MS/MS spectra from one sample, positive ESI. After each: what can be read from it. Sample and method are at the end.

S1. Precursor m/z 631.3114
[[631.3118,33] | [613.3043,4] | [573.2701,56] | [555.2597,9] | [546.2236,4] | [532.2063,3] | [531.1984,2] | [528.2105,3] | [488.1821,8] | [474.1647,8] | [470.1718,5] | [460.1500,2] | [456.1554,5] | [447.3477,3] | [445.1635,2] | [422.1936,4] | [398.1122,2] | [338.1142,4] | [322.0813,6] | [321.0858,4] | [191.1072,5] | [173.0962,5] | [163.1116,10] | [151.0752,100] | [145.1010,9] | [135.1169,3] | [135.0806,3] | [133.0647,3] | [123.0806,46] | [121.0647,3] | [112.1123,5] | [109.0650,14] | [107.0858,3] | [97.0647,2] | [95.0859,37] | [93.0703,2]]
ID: By mass alone: 145.1010 C11H13+, 95.0859 C7H11+. tR 5.2 min.

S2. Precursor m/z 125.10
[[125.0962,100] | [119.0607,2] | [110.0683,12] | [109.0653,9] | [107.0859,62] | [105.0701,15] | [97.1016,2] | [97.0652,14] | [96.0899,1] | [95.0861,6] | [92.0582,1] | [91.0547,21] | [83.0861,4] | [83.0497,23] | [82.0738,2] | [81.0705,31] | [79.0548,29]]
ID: Unassigned. tR 5.2 min.

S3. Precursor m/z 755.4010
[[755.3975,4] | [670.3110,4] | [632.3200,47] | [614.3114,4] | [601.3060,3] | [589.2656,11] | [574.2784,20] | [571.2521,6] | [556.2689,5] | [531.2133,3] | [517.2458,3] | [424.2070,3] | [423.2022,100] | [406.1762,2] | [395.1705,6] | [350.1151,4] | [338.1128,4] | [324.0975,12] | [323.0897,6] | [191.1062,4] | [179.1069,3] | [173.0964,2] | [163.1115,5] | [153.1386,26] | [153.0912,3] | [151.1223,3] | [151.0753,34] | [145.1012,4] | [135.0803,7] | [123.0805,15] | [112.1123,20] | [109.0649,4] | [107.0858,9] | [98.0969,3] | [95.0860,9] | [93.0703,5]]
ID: By mass alone: 153.1386 C9H17N2+, 112.1123 C7H14N+, 107.0858 C8H11+, 95.0860 C7H11+. tR 5.2 min.

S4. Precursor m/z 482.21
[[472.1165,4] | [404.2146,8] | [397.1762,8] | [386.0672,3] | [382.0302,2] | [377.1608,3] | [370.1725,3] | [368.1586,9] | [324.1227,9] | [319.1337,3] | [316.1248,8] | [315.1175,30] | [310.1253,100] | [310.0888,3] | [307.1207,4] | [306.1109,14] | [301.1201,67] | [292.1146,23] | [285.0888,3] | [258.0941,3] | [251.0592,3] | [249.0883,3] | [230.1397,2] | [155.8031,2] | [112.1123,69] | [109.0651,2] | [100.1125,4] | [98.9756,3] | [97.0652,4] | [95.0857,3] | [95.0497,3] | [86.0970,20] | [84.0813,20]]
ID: By mass alone: 112.1123 C7H14N+, 86.0970 C5H12N+, 84.0813 C5H10N+. Commonly read as 86.0970 (leucine or isoleucine immonium), 84.0813 (lysine or pipecolate immonium), though other structures fit. tR 5.2 min.

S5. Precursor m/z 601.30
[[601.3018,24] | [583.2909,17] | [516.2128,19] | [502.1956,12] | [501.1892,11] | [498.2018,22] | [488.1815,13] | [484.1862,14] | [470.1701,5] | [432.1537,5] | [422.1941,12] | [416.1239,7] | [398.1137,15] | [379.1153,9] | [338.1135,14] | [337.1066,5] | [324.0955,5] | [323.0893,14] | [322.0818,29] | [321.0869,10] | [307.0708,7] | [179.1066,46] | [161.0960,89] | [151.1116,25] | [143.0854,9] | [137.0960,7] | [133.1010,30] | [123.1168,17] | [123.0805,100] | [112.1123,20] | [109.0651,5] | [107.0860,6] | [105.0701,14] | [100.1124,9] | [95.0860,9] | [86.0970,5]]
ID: By mass alone: 143.0854 C11H11+, 133.1010 C10H13+, 123.1168 C9H15+, 112.1123 C7H14N+, 109.0651 C7H9O+, 107.0860 C8H11+, 105.0701 C8H9+, 100.1124 C6H14N+, 95.0860 C7H11+, 86.0970 C5H12N+. tR 5.2 min.

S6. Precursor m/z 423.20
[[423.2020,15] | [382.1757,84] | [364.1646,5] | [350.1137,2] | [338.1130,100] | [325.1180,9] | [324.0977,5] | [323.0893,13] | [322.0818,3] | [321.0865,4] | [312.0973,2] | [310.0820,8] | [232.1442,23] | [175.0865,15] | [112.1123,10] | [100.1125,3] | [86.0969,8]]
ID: By mass alone: 112.1123 C7H14N+, 86.0969 C5H12N+. tR 5.2 min.

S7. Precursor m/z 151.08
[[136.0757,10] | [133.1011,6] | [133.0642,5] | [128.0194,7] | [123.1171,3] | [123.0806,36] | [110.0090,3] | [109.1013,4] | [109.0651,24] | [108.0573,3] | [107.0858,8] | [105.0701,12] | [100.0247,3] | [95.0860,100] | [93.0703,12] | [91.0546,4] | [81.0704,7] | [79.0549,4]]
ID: No confident match or formula. tR 5.2 min.

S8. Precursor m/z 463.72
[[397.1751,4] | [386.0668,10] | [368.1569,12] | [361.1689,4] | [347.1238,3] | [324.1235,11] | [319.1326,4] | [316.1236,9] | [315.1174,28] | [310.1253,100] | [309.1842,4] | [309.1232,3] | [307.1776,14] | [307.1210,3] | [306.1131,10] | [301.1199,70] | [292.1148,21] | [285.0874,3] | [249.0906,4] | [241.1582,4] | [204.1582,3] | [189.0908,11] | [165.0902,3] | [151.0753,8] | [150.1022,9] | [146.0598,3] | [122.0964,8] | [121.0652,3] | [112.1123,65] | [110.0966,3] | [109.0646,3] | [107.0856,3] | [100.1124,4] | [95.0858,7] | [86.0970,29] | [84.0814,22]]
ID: By mass alone: 150.1022 C8H12N3+, 122.0964 C8H12N+, 112.1123 C7H14N+, 95.0858 C7H11+, 86.0970 C5H12N+, 84.0814 C5H10N+. Commonly read as 86.0970 (leucine or isoleucine immonium), 84.0814 (lysine or pipecolate immonium), though other structures fit. tR 5.2 min.

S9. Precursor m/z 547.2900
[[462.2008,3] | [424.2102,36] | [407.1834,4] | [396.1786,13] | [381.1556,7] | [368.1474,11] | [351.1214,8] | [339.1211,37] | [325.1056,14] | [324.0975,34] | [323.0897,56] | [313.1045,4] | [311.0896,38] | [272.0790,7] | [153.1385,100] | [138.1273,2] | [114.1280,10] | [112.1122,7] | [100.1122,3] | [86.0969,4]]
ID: By mass alone: 153.1385 C9H17N2+, 114.1280 C7H16N+, 112.1122 C7H14N+. tR 5.3 min.

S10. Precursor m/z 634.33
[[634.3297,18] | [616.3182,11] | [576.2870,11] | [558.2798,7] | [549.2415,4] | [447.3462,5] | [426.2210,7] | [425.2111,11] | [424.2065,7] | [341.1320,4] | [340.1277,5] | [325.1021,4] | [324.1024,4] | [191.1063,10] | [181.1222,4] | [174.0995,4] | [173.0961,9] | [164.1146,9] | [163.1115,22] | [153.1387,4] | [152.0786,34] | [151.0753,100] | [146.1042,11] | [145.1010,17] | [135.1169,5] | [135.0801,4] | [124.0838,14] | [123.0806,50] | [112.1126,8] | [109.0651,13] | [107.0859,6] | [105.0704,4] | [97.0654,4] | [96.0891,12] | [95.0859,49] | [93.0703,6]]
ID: By mass alone: 145.1010 C11H13+, 135.1169 C10H15+, 112.1126 C7H14N+, 109.0651 C7H9O+, 107.0859 C8H11+, 95.0859 C7H11+, 93.0703 C7H9+. tR 5.3 min.

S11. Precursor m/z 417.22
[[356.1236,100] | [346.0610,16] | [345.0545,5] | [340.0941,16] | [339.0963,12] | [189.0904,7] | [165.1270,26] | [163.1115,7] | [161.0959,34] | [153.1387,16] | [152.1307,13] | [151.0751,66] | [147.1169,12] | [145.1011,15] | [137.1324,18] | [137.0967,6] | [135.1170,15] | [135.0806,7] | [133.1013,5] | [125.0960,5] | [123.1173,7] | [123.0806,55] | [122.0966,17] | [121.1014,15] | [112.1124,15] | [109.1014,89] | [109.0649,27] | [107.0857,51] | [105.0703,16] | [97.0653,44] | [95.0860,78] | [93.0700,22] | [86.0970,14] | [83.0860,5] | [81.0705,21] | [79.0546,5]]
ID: By mass alone: 153.1387 C9H17N2+, 147.1169 C11H15+, 145.1011 C11H13+, 137.1324 C10H17+, 137.0967 C9H13O+, 135.1170 C10H15+, 133.1013 C10H13+, 123.1173 C9H15+, 122.0966 C8H12N+, 121.1014 C9H13+, 112.1124 C7H14N+, 109.1014 C8H13+, 107.0857 C8H11+, 105.0703 C8H9+, 97.0653 C6H9O+, 95.0860 C7H11+, 93.0700 C7H9+, 86.0970 C5H12N+, 83.0860 C6H11+, 81.0705 C6H9+, 79.0546 C6H7+. tR 5.3 min.

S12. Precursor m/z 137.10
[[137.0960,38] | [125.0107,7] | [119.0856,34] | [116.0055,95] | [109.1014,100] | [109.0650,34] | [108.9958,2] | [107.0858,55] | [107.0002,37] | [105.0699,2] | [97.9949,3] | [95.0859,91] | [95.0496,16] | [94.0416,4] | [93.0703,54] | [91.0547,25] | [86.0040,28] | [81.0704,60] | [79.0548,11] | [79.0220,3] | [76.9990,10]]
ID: No annotation. tR 5.3 min.

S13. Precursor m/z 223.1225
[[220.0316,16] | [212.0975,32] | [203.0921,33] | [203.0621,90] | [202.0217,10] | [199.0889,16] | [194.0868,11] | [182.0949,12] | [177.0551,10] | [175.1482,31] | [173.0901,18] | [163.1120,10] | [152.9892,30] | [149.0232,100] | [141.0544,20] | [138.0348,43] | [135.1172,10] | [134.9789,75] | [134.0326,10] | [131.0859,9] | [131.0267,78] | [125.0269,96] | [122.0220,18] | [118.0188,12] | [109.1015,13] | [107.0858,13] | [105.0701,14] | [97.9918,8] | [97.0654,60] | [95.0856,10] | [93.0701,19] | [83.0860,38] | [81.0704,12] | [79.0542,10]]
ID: By mass alone: 131.0859 C10H11+, 107.0858 C8H11+, 105.0701 C8H9+, 95.0856 C7H11+, 93.0701 C7H9+, 83.0860 C6H11+, 81.0704 C6H9+, 79.0542 C6H7+. tR 5.3 min.

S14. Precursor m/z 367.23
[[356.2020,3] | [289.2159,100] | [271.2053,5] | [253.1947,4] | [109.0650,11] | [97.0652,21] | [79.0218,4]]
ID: By mass alone: 97.0652 C6H9O+. tR 5.3 min.

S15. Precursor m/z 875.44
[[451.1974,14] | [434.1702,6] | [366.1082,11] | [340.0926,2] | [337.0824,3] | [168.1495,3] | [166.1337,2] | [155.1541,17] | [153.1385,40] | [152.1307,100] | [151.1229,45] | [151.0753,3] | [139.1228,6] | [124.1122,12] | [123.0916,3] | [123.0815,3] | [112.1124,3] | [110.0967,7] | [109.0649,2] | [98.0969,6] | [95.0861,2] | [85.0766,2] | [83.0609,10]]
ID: By mass alone: 155.1541 C9H19N2+, 153.1385 C9H17N2+, 151.1229 C9H15N2+, 139.1228 C8H15N2+, 124.1122 C8H14N+, 110.0967 C7H12N+, 98.0969 C6H12N+, 83.0609 C4H7N2+. tR 5.3 min.

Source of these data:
Acquired on: Q Exactive
Preparation in this study: 137 standards mixed equimolar at 10 uM, serial 1:10 dilutions to 100 pM; analysed on a Q Exactive, injected in triplicate on different days.
Study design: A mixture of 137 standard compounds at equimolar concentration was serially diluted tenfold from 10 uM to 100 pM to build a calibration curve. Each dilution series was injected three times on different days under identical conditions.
Method: Q Exactive
Dose: 10 uM
Run type: standard
Material: mixture of 137 standard compounds
Dataset: 137 Standarts QE No Background
Tags: Calibration Curve, 137 Standards
